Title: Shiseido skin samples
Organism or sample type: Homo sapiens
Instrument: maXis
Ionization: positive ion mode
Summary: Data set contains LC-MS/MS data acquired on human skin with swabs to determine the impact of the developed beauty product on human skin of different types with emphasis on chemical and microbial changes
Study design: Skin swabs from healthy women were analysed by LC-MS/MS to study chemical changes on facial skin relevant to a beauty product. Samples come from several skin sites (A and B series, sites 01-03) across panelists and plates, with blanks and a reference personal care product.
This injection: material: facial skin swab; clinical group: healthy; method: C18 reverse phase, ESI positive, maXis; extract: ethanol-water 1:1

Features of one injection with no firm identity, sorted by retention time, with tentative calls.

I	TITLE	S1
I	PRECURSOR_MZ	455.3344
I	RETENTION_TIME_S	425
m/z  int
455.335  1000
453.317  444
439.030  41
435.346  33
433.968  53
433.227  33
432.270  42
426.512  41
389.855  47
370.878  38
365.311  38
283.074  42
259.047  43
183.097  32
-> Tentative composition C24H48NaO6+. Another ion of the same compound would help confirm this.

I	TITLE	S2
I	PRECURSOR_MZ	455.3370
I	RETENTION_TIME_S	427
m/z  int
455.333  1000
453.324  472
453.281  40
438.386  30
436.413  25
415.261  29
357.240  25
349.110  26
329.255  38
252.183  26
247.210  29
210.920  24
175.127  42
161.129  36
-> Tentative composition C24H48NaO6+. Another ion of the same compound would help confirm this.

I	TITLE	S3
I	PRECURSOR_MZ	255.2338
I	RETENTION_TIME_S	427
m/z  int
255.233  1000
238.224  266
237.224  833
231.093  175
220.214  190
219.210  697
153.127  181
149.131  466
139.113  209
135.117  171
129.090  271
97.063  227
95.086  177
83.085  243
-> A weak lead: FA 16:1, C16H30O2, [M+H]+.
Peak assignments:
- 83.085 C6H11+
- 95.086 C7H11+
- 97.063 C6H9O+
- 129.090 C7H13O2+
- 135.117 C10H15+
- 139.113 C9H15O+
- 153.127 C10H17O+
- 219.210 C16H27+
- 237.224 C16H29O+
- 255.233 C16H31O2+ precursor

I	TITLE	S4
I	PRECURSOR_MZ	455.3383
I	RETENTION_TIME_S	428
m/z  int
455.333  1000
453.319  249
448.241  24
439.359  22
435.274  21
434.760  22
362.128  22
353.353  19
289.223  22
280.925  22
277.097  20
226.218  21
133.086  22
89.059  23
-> Tentative composition C24H48NaO6+. Another ion of the same compound would help confirm this.

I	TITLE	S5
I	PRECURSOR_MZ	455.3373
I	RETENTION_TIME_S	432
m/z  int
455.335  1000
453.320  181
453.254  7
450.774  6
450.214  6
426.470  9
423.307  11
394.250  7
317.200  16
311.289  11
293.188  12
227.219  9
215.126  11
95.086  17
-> Tentative composition C24H48NaO6+. Another ion of the same compound would help confirm this.

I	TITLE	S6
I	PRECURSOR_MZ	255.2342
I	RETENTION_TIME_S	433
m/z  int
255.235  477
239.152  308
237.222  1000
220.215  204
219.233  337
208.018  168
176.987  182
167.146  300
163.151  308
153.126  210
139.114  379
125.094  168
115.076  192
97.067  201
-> Tentative composition C16H31O2+.

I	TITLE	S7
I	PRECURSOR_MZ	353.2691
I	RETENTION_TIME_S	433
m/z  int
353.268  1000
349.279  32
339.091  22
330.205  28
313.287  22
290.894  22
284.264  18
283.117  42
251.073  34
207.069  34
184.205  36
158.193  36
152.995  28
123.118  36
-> Composition C19H38NaO4+; not identified further. Another ion of the same compound would help confirm this.

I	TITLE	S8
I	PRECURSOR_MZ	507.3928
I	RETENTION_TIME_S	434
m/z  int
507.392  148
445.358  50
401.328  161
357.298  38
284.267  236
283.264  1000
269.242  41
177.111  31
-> Tentative composition C27H55O8+.
Peak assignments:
- 283.264 C18H35O2+
- 401.328 C23H45O5+
- 445.358 C25H49O6+
- 507.392 C27H55O8+ precursor
Ranked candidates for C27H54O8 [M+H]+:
- CCCCCCCCCCCCCCCC(=O)OCCOCC(O)COCCOCCOCCO (in silico) (0.14)
- not listed (0.86)

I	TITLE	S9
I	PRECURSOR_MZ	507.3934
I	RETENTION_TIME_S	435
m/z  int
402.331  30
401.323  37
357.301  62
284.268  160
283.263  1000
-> Tentative composition C27H55O8+.
Peak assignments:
- 283.263 C18H35O2+
- 357.301 C21H41O4+
Ranked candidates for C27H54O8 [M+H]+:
- CCCCCCCCCCCCCCCC(=O)OCCOCC(O)COCCOCCOCCO (in silico) (0.14)
- not listed (0.86)

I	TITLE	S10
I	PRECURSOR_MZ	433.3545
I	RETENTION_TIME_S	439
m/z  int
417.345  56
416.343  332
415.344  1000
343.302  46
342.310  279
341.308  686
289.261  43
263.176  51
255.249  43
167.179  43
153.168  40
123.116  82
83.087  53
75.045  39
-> [M+H]+ of C24H48O6; a weak lead is 3-(2,3-Dihydroxypropoxy)-2-hydroxypropyl stearate, CCCCCCCCCCCCCCCCCC(=O)OCC(O)COCC(O)CO or something close to it. Likely class: Glycerolipids.
Peak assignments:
- 83.087 C6H11+
- 123.116 C9H15+
- 167.179 C12H23+
- 341.308 C21H41O3+
- 343.302 C24H39O+
- 415.344 C24H47O5+
Ranked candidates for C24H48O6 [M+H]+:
- 3-(2,3-Dihydroxypropoxy)-2-hydroxypropyl stearate, CCCCCCCCCCCCCCCCCC(=O)OCC(O)COCC(O)CO (0.34)
- CC(C)CCCCCCCCCCCCCCC(=O)OCC(O)COCC(O)CO (0.11)
- [2-(2,3-dihydroxypropoxy)-3-hydroxypropyl] octadecanoate, CCCCCCCCCCCCCCCCCC(=O)OCC(CO)OCC(O)CO (0.03)
- not listed (0.52)

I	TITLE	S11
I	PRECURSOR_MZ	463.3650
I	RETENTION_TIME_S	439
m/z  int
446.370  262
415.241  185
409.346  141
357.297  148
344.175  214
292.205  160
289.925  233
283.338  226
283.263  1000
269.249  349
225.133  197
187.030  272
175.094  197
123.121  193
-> Composition C25H51O7+; not identified further. This scan alone may not settle the call.

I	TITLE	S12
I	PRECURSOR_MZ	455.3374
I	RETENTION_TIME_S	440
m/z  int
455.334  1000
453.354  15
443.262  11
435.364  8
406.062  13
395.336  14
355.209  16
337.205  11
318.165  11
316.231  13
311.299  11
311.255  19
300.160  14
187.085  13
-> Composition C24H48NaO6+; not identified further. Another ion of the same compound would help confirm this.

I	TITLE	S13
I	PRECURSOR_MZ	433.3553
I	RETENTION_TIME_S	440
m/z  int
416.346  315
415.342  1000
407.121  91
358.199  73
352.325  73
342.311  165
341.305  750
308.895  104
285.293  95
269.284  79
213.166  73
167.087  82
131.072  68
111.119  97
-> [M+H]+ of C24H48O6; a weak lead is 3-(2,3-Dihydroxypropoxy)-2-hydroxypropyl stearate, CCCCCCCCCCCCCCCCCC(=O)OCC(O)COCC(O)CO or something close to it. Likely class: Glycerolipids.
Peak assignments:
- 131.072 C6H11O3+
- 213.166 C16H21+
- 269.284 C18H37O+
- 341.305 C21H41O3+
- 415.342 C24H47O5+
Ranked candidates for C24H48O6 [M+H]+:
- 3-(2,3-Dihydroxypropoxy)-2-hydroxypropyl stearate, CCCCCCCCCCCCCCCCCC(=O)OCC(O)COCC(O)CO (0.33)
- CC(C)CCCCCCCCCCCCCCC(=O)OCC(O)COCC(O)CO (0.11)
- [2-(2,3-dihydroxypropoxy)-3-hydroxypropyl] octadecanoate, CCCCCCCCCCCCCCCCCC(=O)OCC(CO)OCC(O)CO (0.03)
- not listed (0.53)

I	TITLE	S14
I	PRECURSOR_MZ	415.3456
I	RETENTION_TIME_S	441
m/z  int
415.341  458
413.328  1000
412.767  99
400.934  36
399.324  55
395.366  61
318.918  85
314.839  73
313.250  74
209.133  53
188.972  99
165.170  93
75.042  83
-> Tentative composition C24H47O5+. Another ion of the same compound would help confirm this.

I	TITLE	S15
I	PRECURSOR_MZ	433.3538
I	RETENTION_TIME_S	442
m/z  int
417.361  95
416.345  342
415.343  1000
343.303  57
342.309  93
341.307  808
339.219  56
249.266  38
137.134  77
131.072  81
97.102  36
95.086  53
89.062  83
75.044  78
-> [M+H]+ of C24H48O6; a weak lead is 3-(2,3-Dihydroxypropoxy)-2-hydroxypropyl stearate, CCCCCCCCCCCCCCCCCC(=O)OCC(O)COCC(O)CO or something close to it.
Peak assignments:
- 75.044 C3H7O2+
- 95.086 C7H11+
- 131.072 C6H11O3+
- 137.134 C10H17+
- 341.307 C21H41O3+
- 343.303 C24H39O+
- 415.343 C24H47O5+
Ranked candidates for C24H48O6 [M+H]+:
- 3-(2,3-Dihydroxypropoxy)-2-hydroxypropyl stearate, CCCCCCCCCCCCCCCCCC(=O)OCC(O)COCC(O)CO (0.34)
- CC(C)CCCCCCCCCCCCCCC(=O)OCC(O)COCC(O)CO (0.11)
- [2-(2,3-dihydroxypropoxy)-3-hydroxypropyl] octadecanoate, CCCCCCCCCCCCCCCCCC(=O)OCC(CO)OCC(O)CO (0.03)
- not listed (0.52)

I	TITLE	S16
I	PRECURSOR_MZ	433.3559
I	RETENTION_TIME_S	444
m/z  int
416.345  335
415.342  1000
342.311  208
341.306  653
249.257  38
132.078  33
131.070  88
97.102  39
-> [M+H]+ of C24H48O6; a weak lead is 3-(2,3-Dihydroxypropoxy)-2-hydroxypropyl stearate, CCCCCCCCCCCCCCCCCC(=O)OCC(O)COCC(O)CO or something close to it. Likely class: Glycerolipids.
Peak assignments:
- 131.070 C6H11O3+
- 341.306 C21H41O3+
- 415.342 C24H47O5+
Ranked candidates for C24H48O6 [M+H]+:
- 3-(2,3-Dihydroxypropoxy)-2-hydroxypropyl stearate, CCCCCCCCCCCCCCCCCC(=O)OCC(O)COCC(O)CO (0.34)
- CC(C)CCCCCCCCCCCCCCC(=O)OCC(O)COCC(O)CO (0.11)
- [2-(2,3-dihydroxypropoxy)-3-hydroxypropyl] octadecanoate, CCCCCCCCCCCCCCCCCC(=O)OCC(CO)OCC(O)CO (0.03)
- not listed (0.52)

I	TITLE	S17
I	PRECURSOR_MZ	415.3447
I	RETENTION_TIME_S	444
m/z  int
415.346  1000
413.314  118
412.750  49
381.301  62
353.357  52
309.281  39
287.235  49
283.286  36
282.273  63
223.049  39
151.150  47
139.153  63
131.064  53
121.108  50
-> Tentative composition C24H47O5+. Another ion of the same compound would help confirm this.

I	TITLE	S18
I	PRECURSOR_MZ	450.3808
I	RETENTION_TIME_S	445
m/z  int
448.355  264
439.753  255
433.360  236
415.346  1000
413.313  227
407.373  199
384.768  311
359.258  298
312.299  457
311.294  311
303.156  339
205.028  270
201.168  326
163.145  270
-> Tentative composition C24H52NO6+. Some main peaks are unassigned, so the spectrum may be mixed.

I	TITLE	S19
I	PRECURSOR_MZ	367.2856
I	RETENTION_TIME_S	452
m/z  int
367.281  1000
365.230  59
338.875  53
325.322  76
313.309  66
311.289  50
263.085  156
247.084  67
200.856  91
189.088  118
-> Tentative composition C20H40NaO4+. Another ion of the same compound would help confirm this.

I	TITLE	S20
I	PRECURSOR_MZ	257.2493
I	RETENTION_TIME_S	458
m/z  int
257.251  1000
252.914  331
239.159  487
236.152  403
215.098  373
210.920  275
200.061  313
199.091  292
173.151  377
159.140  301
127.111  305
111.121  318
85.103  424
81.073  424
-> Low-mass fragments fit 159.140 C9H19O2+, 85.103 C6H13+.

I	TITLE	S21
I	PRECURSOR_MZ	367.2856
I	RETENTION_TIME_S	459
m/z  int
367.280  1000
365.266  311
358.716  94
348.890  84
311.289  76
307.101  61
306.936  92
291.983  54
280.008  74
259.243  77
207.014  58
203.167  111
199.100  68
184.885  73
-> Tentative composition C20H40NaO4+. Another ion of the same compound would help confirm this.

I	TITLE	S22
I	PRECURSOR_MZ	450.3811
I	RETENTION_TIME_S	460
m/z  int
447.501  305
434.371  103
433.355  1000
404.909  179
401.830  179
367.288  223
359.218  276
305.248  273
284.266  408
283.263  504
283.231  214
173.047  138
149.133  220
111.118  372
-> Composition C24H52NO6+; not identified further. This scan alone may not settle the call. Some main peaks are unassigned, so the spectrum may be mixed.

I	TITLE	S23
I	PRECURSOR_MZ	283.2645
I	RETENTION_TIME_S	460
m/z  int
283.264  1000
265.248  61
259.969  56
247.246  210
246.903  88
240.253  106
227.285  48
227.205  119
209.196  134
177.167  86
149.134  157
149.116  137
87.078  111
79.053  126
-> Composition C18H35O2+; not identified further. This scan alone may not settle the call.

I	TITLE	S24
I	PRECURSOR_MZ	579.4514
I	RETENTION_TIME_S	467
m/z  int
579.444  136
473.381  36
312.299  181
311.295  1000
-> Tentative composition C31H63O9+.
Peak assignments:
- 311.295 C20H39O2+
- 579.444 C31H63O9+ precursor
Ranked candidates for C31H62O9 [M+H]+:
- CCCCCCCCCCCCCCCCCC(=O)OCCOCC(COCCOCCOCCO)OCCO (in silico) (0.10)
- not listed (0.90)

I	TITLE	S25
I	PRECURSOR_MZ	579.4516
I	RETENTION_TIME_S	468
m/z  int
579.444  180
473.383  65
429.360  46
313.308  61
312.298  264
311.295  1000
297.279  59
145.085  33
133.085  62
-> Tentative composition C31H63O9+.
Peak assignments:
- 297.279 C19H37O2+
- 311.295 C20H39O2+
- 313.308 C20H41O2+
- 429.360 C25H49O5+
- 473.383 C27H53O6+
- 579.444 C31H63O9+ precursor
Ranked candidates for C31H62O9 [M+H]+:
- CCCCCCCCCCCCCCCCCC(=O)OCCOCC(COCCOCCOCCO)OCCO (in silico) (0.10)
- not listed (0.90)

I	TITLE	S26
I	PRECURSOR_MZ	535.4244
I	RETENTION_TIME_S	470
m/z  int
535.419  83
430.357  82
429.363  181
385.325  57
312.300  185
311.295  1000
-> Likely formula C29H58O8 ([M+H]+, ion C29H59O8+). This scan alone may not settle the call.
Peak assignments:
- 311.295 C20H39O2+
- 535.419 C29H59O8+ precursor

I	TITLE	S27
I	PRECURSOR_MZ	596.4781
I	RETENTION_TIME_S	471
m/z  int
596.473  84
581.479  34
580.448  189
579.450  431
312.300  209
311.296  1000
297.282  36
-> Tentative composition C31H66NO9+.
Peak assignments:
- 311.296 C20H39O2+
- 579.450 C31H63O9+
- 580.448 C30H62NO9+
- 596.473 C31H66NO9+ precursor
Ranked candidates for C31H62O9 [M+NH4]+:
- CCCCCCCCCCCCCCCCCC(=O)OCCOCC(COCCOCCOCCO)OCCO (in silico) (0.10)
- CCCCCCCCCCCCCCCCCC(=O)OCCOCC(O)COCCOCCOCCOCCO (in silico) (0.03)
- not listed (0.87)

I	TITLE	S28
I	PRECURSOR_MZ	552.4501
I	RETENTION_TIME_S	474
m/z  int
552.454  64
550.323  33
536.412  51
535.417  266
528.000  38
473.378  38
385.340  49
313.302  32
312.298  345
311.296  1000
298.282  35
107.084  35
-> Likely formula C29H58O8 ([M+NH4]+, ion C29H62NO8+). Some main peaks are unassigned, so the spectrum may be mixed.

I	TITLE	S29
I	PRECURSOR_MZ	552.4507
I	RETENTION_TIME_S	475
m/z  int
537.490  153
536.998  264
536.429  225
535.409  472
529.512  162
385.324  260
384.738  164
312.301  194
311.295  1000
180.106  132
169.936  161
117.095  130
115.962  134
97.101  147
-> Tentative composition C29H62NO8+. Another ion of the same compound would help confirm this. Some main peaks are unassigned, so the spectrum may be mixed.
